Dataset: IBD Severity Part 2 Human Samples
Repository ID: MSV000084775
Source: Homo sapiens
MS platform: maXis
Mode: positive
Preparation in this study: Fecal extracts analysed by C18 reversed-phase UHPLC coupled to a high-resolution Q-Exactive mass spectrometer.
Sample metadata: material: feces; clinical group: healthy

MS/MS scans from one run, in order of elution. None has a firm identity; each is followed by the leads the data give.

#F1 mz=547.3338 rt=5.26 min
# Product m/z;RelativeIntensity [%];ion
180.1017;100;C10H14NO2+
134.0961;18;C9H12N+
124.0754;18;C7H10NO+
303.1719;18;
297.1614;18;
298.1654;14;
544.3213;13;
422.2414;13;
257.1690;13;
181.1073;9;
545.3405;7;
182.1120;7;C5H16N3O4+
304.1724;6;
243.1525;5;
99.9898;4;
185.1339;4;C14H17+
150.0929;4;
244.9105;4;
366.1021;4;
545.2075;4;
164.0695;3;
347.1543;3;
527.3151;3;
258.1667;3;
217.0873;3;
299.1462;3;
424.2532;3;
Result: Tentative composition C32H43N4O4+. A better scan would help confirm this.

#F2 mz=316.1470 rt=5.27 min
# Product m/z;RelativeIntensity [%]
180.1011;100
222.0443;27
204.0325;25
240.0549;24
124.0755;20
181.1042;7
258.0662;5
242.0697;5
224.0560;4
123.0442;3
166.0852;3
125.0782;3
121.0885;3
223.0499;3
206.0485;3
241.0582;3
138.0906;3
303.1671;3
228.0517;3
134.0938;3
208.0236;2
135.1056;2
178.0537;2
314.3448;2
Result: Probably not a sample metabolite as such: calcium adduct ion, CaC13H26NO5+.

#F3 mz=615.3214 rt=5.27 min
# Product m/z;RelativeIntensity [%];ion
313.1522;100;
325.1519;50;
202.0833;43;
615.3148;42;C33H44N4NaO6+ precursor
314.1553;23;
490.2318;15;
326.1554;15;
180.1017;9;C10H14NO2+
146.0572;7;
367.1609;7;
303.1692;5;
281.1631;4;
365.1379;4;
203.0881;4;
347.1298;3;
190.0851;3;
491.2314;3;
366.1572;2;
Result: Tentatively Urobilinogen, CCC1=C(C)C(Cc2[nH]c(Cc3[nH]c(CC4NC(=O)C(C)=C4CC)c(C)c3CCC(=O)O)c(CCC(=O)O)c2C)NC1=O (C33H44N4O6, [M+Na]+). A better scan would help confirm this.
Possible structures for C33H44N4O6 [M+Na]+ (probability): Urobilinogen, CCC1=C(C)C(Cc2[nH]c(Cc3[nH]c(CC4NC(=O)C(C)=C4CC)c(C)c3CCC(=O)O)c(CCC(=O)O)c2C)NC1=O, p=0.53; CCC1=C(C)C(Cc2[nH]c(Cc3[nH]c(CC4NC(=O)C(CC)=C4C)c(C)c3CCC(=O)O)c(CCC(=O)O)c2C)NC1=O, p=0.06; none of these, p=0.41

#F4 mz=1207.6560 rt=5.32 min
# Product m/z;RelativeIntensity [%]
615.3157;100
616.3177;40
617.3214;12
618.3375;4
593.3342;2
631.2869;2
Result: Ion formula C66H88N8NaO12+; adduct and structure open. Another ion of the same compound would help confirm this. Much of the strong signal is not assigned to this ion.

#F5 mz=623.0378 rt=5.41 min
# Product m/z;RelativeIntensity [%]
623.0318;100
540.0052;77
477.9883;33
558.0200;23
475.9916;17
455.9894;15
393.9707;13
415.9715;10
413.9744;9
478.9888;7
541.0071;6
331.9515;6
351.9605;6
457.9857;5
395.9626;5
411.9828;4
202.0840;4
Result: Reads as inorganic or metal-containing ion. A better scan would help confirm this.

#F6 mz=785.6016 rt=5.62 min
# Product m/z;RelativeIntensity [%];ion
357.2791;100;C24H37O2+
358.2818;24;
375.2896;12;C24H39O3+
339.2676;11;C24H35O+
340.2713;3;
359.2849;3;
376.2932;3;
135.1169;2;
Result: Ion formula C48H81O8+; adduct and structure open. A better scan would help confirm this.
Possible structures for C24H40O4 [2M+H]+ (probability): Deoxycholic acid, CC(CCC(=O)O)C1CCC2C3CCC4CC(O)CCC4(C)C3CC(O)C12C, p=0.30; none of these, p=0.70

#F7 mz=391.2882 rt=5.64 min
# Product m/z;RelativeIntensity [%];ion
145.1002;100;C11H13+
309.2575;75;C23H33+ (CH6O4 lost)
355.2632;37;C24H35O2+ (2 H2O lost)
149.1318;33;C11H17+
199.1472;29;C15H19+
159.1154;28;C12H15+
215.1791;28;C16H23+
107.0852;27;C8H11+
213.1638;25;C16H21+
201.1629;25;C15H21+
119.0848;25;C9H11+
109.1003;23;C8H13+
95.0849;23;C7H11+
147.1156;22;C11H15+
105.0695;22;C8H9+
227.1799;21;C17H23+
310.2608;20;
133.1005;20;C10H13+
131.0854;19;C10H11+
171.1164;16;C13H15+
121.1003;16;C9H13+
161.1330;15;C12H17+
135.1163;15;C10H15+
185.1325;14;C14H17+
173.1317;13;C13H17+
93.0687;12;C7H9+
187.1491;11;C14H19+
143.0853;11;C11H11+
227.1419;11;
146.1045;11;
157.0995;11;C12H13+
91.0536;10;C7H7+
337.2509;10;C24H33O+ (3 H2O lost)
175.1482;9;C13H19+
81.0698;9;C6H9+
245.1530;9;C16H21O2+
Result: Tentatively 12-Ketolithocholic acid, CC(CCC(=O)O)C1CCC2C3CCC4CC(O)CCC4(C)C3CC(=O)C12C (C24H38O4, [M+H]+).
Possible structures for C24H38O4 [M+H]+ (probability): 12-Ketolithocholic acid, CC(CCC(=O)O)C1CCC2C3CCC4CC(O)CCC4(C)C3CC(=O)C12C, p=0.56; CC(CC(O)C(=O)O)C1CCC2C3CCC4CCCCC4(C)C3CC(=O)C12C, p=0.05; 7beta-Hydroxy-12-oxo-5beta-cholan-24-oic Acid, CC(CCC(=O)O)C1CCC2C3C(O)CC4CCCCC4(C)C3CC(=O)C12C, p=0.04; none of these, p=0.35

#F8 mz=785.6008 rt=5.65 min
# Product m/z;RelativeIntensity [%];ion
373.2733;100;C24H37O3+
357.2782;87;C24H37O2+
391.2854;74;C24H39O4+
355.2618;49;C24H35O2+
374.2776;31;
309.2572;27;C23H33+
392.2881;19;
358.2821;18;
356.2681;17;
375.2883;12;C24H39O3+
337.2555;10;C17H37O6+
339.2670;8;C24H35O+
310.2607;6;
376.2925;4;
359.2889;4;
340.2774;3;
393.2883;3;
215.1809;2;
319.2455;2;
338.2545;2;
Result: Tentative composition C48H81O8+.
